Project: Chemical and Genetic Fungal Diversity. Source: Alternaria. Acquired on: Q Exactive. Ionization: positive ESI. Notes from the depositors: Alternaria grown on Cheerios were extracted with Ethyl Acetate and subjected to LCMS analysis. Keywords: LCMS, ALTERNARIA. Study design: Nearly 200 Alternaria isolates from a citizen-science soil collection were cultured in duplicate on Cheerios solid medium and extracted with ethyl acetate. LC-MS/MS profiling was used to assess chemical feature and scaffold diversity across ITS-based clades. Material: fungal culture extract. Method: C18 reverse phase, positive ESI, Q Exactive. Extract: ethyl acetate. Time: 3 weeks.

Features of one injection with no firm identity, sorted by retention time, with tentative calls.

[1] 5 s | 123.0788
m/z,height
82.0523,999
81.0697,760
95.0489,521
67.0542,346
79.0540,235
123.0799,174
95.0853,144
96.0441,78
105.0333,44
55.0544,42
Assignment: The ion is C8H11O+. Estimated probability 0.92.
Annotated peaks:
  55.0544 C4H7+
  67.0542 C5H7+
  79.0540 C6H7+
  81.0697 C6H9+
  95.0489 C6H7O+
  95.0853 C7H11+
  123.0799 C8H11O+ (precursor)

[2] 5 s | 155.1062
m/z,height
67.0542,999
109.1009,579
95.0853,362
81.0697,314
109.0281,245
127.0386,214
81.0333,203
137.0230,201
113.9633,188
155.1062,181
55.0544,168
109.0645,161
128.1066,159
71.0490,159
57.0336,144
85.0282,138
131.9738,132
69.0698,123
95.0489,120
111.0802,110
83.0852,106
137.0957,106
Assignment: Likely formula C9H14O2 ([M+H]+, ion C9H15O2+). Estimated probability 0.82.
Annotated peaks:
  55.0544 C4H7+
  57.0336 C3H5O+
  67.0542 C5H7+
  69.0698 C5H9+
  71.0490 C4H7O+
  81.0333 C5H5O+
  81.0697 C6H9+
  83.0852 C6H11+
  85.0282 C4H5O2+
  95.0489 C6H7O+
  95.0853 C7H11+
  109.0645 C7H9O+
  109.1009 C8H13+
  111.0802 C7H11O+
  137.0957 C9H13O+
  155.1062 C9H15O2+ (precursor)

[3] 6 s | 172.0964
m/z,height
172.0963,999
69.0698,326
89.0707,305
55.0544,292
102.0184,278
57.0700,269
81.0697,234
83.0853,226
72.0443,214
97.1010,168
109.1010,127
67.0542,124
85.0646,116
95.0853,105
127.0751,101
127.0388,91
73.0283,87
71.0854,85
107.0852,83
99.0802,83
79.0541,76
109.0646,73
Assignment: Likely formula C8H13NO3 ([M+H]+, ion C8H14NO3+). Estimated probability 0.83.
Annotated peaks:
  55.0544 C4H7+
  57.0700 C4H9+
  67.0542 C5H7+
  69.0698 C5H9+
  71.0854 C5H11+
  72.0443 C3H6NO+
  73.0283 C3H5O2+
  79.0541 C6H7+
  81.0697 C6H9+
  83.0853 C6H11+
  85.0646 C5H9O+
  95.0853 C7H11+
  97.1010 C7H13+
  99.0802 C6H11O+
  102.0184 C3H4NO3+
  109.0646 C7H9O+
  127.0388 C6H7O3+
  127.0751 C7H11O2+
  172.0963 C8H14NO3+ (precursor)

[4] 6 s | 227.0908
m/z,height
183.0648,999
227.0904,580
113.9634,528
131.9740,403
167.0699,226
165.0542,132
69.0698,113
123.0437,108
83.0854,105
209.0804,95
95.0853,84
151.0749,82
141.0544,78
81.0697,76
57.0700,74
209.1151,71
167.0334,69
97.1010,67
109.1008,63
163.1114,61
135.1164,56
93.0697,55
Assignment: Likely formula C11H14O5 ([M+H]+, ion C11H15O5+). Estimated probability 0.81.
Annotated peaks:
  57.0700 C4H9+
  69.0698 C5H9+
  81.0697 C6H9+
  83.0854 C6H11+
  93.0697 C7H9+
  95.0853 C7H11+
  97.1010 C7H13+
  109.1008 C8H13+
  123.0437 C7H7O2+
  141.0544 C7H9O3+
  151.0749 C9H11O2+
  165.0542 C9H9O3+
  167.0334 C8H7O4+
  167.0699 C9H11O3+
  183.0648 C9H11O4+
  209.0804 C11H13O4+
  227.0904 C11H15O5+ (precursor)

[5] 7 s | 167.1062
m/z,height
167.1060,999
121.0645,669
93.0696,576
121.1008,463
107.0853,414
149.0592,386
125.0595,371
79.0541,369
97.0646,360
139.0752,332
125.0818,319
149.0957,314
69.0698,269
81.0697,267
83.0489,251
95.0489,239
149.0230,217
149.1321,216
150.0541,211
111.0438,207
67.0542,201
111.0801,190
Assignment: Losses from the precursor: C2H4 to 139.0752, C3H6 to 125.0595, C2H6O to 121.0645, C2H4O2 to 107.0853. Small ions: 149.0957 C10H13O+, 139.0752 C8H11O2+, 125.0595 C7H9O2+, 121.0645 C8H9O+, 111.0801 C7H11O+, 111.0438 C6H7O2+, 107.0853 C8H11+, 97.0646 C6H9O+, 95.0489 C6H7O+, 93.0696 C7H9+, 83.0489 C5H7O+, 81.0697 C6H9+, 79.0541 C6H7+, 69.0698 C5H9+, 67.0542 C5H7+. No confident formula. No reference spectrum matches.

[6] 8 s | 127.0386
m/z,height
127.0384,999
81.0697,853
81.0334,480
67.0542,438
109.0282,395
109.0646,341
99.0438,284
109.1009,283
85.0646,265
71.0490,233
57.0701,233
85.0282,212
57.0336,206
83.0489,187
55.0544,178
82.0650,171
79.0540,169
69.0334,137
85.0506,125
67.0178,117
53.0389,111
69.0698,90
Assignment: The ion is C6H7O3+. Estimated probability 1.00.
Annotated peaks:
  53.0389 C4H5+
  55.0544 C4H7+
  57.0336 C3H5O+
  67.0178 C4H3O+
  69.0334 C4H5O+
  71.0490 C4H7O+
  81.0334 C5H5O+
  83.0489 C5H7O+
  85.0282 C4H5O2+
  99.0438 C5H7O2+
  109.0282 C6H5O2+
  127.0384 C6H7O3+ (precursor)

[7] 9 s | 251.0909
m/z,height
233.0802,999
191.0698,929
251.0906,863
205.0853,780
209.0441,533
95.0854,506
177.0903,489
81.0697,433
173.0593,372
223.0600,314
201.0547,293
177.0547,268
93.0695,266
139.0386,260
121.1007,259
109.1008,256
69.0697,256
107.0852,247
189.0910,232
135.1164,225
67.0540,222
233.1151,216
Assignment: Tentatively Citrinin, CC1=C2C(=COC(C)C2C)C(=O)C(C(=O)O)=C1O (C13H14O5, [M+H]+). Estimated probability 0.60.
Chance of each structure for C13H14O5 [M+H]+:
  0.60 Citrinin, CC1=C2C(=COC(C)C2C)C(=O)C(C(=O)O)=C1O
  0.40 other
Annotated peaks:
  67.0540 C5H7+
  69.0697 C5H9+
  81.0697 C6H9+
  93.0695 C7H9+
  95.0854 C7H11+
  107.0852 C8H11+
  135.1164 C10H15+
  139.0386 C7H7O3+
  173.0593 C11H9O2+
  177.0547 C10H9O3+
  177.0903 C11H13O2+
  189.0910 C12H13O2+
  191.0698 C11H11O3+
  201.0547 C12H9O3+
  205.0853 C12H13O3+
  209.0441 C10H9O5+
  223.0600 C11H11O5+
  233.0802 C13H13O4+
  251.0906 C13H15O5+ (precursor)

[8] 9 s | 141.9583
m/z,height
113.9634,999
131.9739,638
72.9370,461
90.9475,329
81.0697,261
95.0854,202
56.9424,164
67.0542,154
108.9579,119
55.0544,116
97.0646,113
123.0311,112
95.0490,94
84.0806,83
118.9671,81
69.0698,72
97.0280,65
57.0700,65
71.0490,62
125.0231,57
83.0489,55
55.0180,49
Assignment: Reads as inorganic or metal-containing ion. Estimated probability 0.80.

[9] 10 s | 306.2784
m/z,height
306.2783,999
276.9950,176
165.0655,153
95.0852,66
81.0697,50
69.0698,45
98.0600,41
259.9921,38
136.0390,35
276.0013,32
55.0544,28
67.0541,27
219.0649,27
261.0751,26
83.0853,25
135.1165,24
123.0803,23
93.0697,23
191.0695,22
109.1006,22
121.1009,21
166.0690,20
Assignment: Tentative composition C20H36NO+.

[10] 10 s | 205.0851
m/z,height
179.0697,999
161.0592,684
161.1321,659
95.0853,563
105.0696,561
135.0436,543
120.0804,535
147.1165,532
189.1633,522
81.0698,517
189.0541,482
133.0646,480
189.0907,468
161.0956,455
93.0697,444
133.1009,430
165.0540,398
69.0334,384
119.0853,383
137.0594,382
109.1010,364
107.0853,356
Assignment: Losses from the precursor: CO2 to 161.0956, C3H2O3 to 119.0853. Small ions: 137.0594 C8H9O2+, 119.0853 C9H11+, 109.1010 C8H13+, 107.0853 C8H11+, 105.0696 C8H9+, 95.0853 C7H11+, 93.0697 C7H9+, 81.0698 C6H9+, 69.0334 C4H5O+. No confident formula. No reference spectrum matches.

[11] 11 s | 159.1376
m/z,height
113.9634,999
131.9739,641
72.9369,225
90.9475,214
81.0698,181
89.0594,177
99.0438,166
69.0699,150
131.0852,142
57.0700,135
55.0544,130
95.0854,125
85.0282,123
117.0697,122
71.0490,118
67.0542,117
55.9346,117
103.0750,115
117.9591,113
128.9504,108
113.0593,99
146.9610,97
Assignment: Likely formula C9H18O2 ([M+H]+, ion C9H19O2+). Some main peaks are unassigned, so the spectrum may be mixed.

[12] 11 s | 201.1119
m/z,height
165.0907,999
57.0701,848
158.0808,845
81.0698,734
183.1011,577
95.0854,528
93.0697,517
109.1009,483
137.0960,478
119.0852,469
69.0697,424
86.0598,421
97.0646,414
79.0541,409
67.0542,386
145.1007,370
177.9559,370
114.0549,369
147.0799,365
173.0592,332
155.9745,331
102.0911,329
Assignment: Likely formula C10H16O4 ([M+H]+, ion C10H17O4+). Estimated probability 0.86.
Annotated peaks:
  57.0701 C4H9+
  67.0542 C5H7+
  69.0697 C5H9+
  79.0541 C6H7+
  81.0698 C6H9+
  93.0697 C7H9+
  95.0854 C7H11+
  97.0646 C6H9O+
  109.1009 C8H13+
  119.0852 C9H11+
  137.0960 C9H13O+
  147.0799 C10H11O+
  165.0907 C10H13O2+
  183.1011 C10H15O3+

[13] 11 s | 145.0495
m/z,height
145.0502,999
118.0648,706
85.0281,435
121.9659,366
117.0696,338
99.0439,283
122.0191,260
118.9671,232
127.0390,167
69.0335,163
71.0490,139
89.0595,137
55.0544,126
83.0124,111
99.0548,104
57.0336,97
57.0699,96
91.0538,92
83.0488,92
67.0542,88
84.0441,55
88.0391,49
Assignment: The ion is C6H9O4+.

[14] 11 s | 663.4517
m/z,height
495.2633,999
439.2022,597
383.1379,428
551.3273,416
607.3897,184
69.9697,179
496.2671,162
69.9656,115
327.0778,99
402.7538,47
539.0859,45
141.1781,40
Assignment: Likely Tris(2,4-di-tert-butylphenyl)phosphate, CC(C)(C)c1ccc(OP(=O)(Oc2ccc(C(C)(C)C)cc2C(C)(C)C)Oc2ccc(C(C)(C)C)cc2C(C)(C)C)c(C(C)(C)C)c1 or a close isomer (C42H63O4P, [M+H]+). Likely class: Organic phosphoric acids and derivatives. Estimated probability 0.72.
Chance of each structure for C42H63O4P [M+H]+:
  0.40 Tris(2,4-di-tert-butylphenyl)phosphate, CC(C)(C)c1ccc(OP(=O)(Oc2ccc(C(C)(C)C)cc2C(C)(C)C)Oc2ccc(C(C)(C)C)cc2C(C)(C)C)c(C(C)(C)C)c1
  0.60 other
Annotated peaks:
  327.0778 C18H16O4P+
  439.2022 C26H32O4P+
  495.2633 C30H40O4P+
  551.3273 C34H48O4P+
  607.3897 C38H56O4P+

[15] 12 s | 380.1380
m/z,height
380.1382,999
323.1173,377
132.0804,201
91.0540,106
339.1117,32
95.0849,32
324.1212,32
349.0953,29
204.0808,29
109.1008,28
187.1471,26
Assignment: [M+H]+ of C24H17N3O2, probably Benzomalvin B, CN1C(=O)c2ccccc2-n2c(nc3ccccc3c2=O)C1=Cc1ccccc1. Likely class: Pyrimidodiazepines. Estimated probability 0.89.
Chance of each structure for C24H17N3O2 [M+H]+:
  0.89 Benzomalvin B, CN1C(=O)c2ccccc2-n2c(nc3ccccc3c2=O)C1=Cc1ccccc1
  0.11 other
Annotated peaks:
  91.0540 C7H7+ benzyl/tropylium
  132.0804 C9H10N+
  204.0808 C15H10N+
  323.1173 C22H15N2O+
  339.1117 C22H15N2O2+
  349.0953 C23H13N2O2+
  380.1382 C24H18N3O2+ (precursor)
